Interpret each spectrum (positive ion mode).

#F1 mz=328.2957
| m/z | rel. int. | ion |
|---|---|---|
| 226.2169 | 999 | C14H28NO+ |
| 227.2206 | 160 |  |
| 86.0601 | 131 | C4H8NO+ |
| 190.0327 | 42 |  |
Call: C18H38N3O2+; most likely C18H37N3O2 as [M+H]+. No structure assigned. (p = 0.89). Retention time: 898 s.
Structure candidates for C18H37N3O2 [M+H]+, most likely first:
- CCCCCCCCCCCC(=O)NCCNCCNC(C)=O (in silico): 20%
- other: 80%

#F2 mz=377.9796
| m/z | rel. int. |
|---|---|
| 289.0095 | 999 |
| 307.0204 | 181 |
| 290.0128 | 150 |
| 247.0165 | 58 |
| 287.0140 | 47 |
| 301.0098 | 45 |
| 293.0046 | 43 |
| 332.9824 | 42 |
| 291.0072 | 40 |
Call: Likely iron adduct ion: FeC12H15O8Cl+. (p = 0.82). Retention time: 900 s.

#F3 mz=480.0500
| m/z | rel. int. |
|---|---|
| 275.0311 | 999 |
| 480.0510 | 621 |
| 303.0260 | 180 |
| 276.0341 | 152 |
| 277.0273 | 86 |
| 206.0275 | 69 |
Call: Formula candidates: C14H20NNaO14P+ 0.28. Retention time: 901 s.

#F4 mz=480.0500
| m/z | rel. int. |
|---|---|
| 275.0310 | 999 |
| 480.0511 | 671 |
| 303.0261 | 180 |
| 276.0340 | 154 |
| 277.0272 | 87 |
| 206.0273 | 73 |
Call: Formula candidates: C14H20NNaO14P+ 0.27. Retention time: 903 s.

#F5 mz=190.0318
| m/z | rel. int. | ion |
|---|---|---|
| 70.9949 | 999 | C3H3S+ |
| 120.0446 | 323 | C7H6NO+ loss of C3H2S |
| 190.0324 | 197 |  |
| 72.9911 | 69 |  |
Call: Tentatively Aeruginol, OCc1csc(-c2ccccc2O)n1 or a related isomer (C10H9NO2S, [M+H-H2O]+). (p = 0.51). Retention time: 906 s.
Structure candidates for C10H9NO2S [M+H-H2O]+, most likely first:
- Aeruginol, OCc1csc(-c2ccccc2O)n1: 46%
- other: 54%

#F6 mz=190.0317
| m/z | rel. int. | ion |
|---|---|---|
| 70.9950 | 999 | C3H3S+ |
| 120.0447 | 336 | C7H6NO+ loss of C3H2S |
| 190.0323 | 122 |  |
| 72.9907 | 41 |  |
Call: Best ion formula, uncertain: C10H8NOS+. (p = 0.84). Retention time: 908 s.

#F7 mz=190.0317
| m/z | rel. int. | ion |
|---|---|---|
| 70.9949 | 999 | C3H3S+ |
| 120.0447 | 358 | C7H6NO+ loss of C3H2S |
| 190.0325 | 147 |  |
| 72.9907 | 43 |  |
| 71.9981 | 41 |  |
Call: Best ion formula, uncertain: C10H8NOS+. (p = 0.84). Retention time: 909 s.

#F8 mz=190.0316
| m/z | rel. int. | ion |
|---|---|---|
| 70.9949 | 999 | C3H3S+ |
| 120.0446 | 363 | C7H6NO+ loss of C3H2S |
| 190.0325 | 149 |  |
| 72.9908 | 42 |  |
Call: Best ion formula, uncertain: C10H8NOS+. (p = 0.84). Retention time: 910 s.

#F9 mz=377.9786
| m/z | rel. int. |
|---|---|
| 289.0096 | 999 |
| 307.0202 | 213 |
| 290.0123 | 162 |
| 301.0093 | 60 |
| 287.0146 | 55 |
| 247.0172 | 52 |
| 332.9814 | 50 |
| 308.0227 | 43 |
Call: Likely iron adduct ion: FeC12H15O8Cl+. (p = 0.82). Retention time: 918 s.

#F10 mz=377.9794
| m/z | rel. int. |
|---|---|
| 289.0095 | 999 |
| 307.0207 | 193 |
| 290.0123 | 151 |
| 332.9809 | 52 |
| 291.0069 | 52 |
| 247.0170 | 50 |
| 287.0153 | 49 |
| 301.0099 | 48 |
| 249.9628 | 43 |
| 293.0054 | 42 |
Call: Likely iron adduct ion: FeC12H15O8Cl+. (p = 0.82). Retention time: 920 s.

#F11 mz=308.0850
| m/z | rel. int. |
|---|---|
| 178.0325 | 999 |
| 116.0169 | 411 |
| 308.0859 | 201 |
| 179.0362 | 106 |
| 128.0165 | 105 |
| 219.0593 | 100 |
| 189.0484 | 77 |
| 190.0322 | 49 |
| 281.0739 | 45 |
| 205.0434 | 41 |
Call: Formula candidates: C17H14N3OS+ 0.78. If right, neutral C17H13N3OS, [M+H]+. Under C17H14N3OS+: assigned ions: 281.0739 C16H13N2OS+, 219.0593 C11H11N2OS+, 205.0434 C10H9N2OS+, 189.0484 C10H9N2S+, 178.0325 C9H8NOS+, 128.0165 C5H6NOS+, 116.0169 C4H6NOS+. Retention time: 928 s.

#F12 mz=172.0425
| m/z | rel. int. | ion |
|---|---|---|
| 94.0653 | 999 | C6H8N+ loss of CH2O2S |
| 122.0198 | 317 |  |
| 88.0135 | 305 |  |
| 84.9597 | 266 |  |
| 104.0095 | 238 |  |
| 100.0224 | 215 | C4H6NS+ loss of C3H4O2 |
| 98.0597 | 202 | C5H8NO+ loss of C2H2OS |
| 172.0429 | 178 | precursor |
| 88.0208 | 164 | C3H6NS+ loss of C4H4O2 |
| 150.0147 | 149 |  |
| 126.0383 | 144 | C6H8NS+ loss of CH2O2 |
| 83.0470 | 129 |  |
| 132.0040 | 123 |  |
| 81.0569 | 116 |  |
| 118.9837 | 115 |  |
| 95.0734 | 112 |  |
| 128.0513 | 100 |  |
| 88.9527 | 96 |  |
| 90.9781 | 67 |  |
| 87.0132 | 61 |  |
| 85.0115 | 59 | C4H5S+ loss of C3H5NO2 |
| 80.9932 | 57 |  |
| 98.9756 | 56 |  |
| 101.0052 | 56 | C4H5OS+ loss of C3H5NO |
| 99.0031 | 54 |  |
| 126.9994 | 54 |  |
| 102.0210 | 41 |  |
| 127.0472 | 41 |  |
Call: Best ion formula, uncertain: C7H10NO2S+. This spectrum alone may not be enough to confirm it. (p = 0.81). Retention time: 930 s.

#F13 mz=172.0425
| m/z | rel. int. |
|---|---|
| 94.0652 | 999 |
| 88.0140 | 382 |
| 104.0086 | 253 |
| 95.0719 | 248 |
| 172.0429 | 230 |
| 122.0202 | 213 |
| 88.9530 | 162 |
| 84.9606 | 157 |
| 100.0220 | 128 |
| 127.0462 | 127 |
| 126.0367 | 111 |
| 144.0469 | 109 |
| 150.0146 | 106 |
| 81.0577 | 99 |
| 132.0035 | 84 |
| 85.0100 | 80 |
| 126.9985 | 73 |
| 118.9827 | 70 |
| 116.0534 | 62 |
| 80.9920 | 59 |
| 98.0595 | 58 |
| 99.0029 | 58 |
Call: Best ion formula, uncertain: C7H10NO2S+. This spectrum alone may not be enough to confirm it. Retention time: 931 s.

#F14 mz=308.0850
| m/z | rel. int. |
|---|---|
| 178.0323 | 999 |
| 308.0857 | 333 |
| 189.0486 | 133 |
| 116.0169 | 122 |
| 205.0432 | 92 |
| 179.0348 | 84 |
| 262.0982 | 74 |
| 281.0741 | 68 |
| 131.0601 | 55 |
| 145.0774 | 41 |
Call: Formula candidates: C17H14N3OS+ 0.86. If right, neutral C17H13N3OS, [M+H]+. Under C17H14N3OS+: fragments: 281.0741 C16H13N2OS+, 262.0982 C16H12N3O+, 205.0432 C10H9N2OS+, 189.0486 C10H9N2S+, 178.0323 C9H8NOS+, 131.0601 C8H7N2+, 116.0169 C4H6NOS+. Retention time: 932 s.

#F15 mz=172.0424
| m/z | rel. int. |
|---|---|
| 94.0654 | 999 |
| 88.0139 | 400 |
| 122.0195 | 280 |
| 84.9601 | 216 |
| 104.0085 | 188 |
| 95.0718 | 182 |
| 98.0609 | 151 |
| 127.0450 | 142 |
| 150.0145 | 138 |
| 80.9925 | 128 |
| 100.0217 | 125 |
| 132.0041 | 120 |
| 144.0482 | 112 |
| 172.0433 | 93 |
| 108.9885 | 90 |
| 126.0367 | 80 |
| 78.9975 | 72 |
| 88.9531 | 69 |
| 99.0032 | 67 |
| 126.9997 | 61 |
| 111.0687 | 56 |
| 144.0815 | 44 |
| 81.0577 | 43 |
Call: Best ion formula, uncertain: C7H10NO2S+. This spectrum alone may not be enough to confirm it. Retention time: 933 s.

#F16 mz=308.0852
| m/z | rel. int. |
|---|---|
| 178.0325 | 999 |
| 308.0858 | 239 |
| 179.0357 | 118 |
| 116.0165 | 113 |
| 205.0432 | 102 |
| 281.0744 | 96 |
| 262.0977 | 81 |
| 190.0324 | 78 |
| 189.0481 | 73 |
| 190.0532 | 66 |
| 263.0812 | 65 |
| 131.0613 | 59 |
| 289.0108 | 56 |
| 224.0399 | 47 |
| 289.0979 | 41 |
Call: Formula candidates: C17H14N3OS+ 0.46. Retention time: 934 s.

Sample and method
Organism or sample type: Pseudomonas aeruginosa
Acquired on: maXis
Preparation in this study: Cultures grown in DMBgly, KsB, MM9 or R4 media; extracts analysed by LC-MS/MS on a maXis qTOF.
Sample: medium: DMBgly; strain: TUEPA
Data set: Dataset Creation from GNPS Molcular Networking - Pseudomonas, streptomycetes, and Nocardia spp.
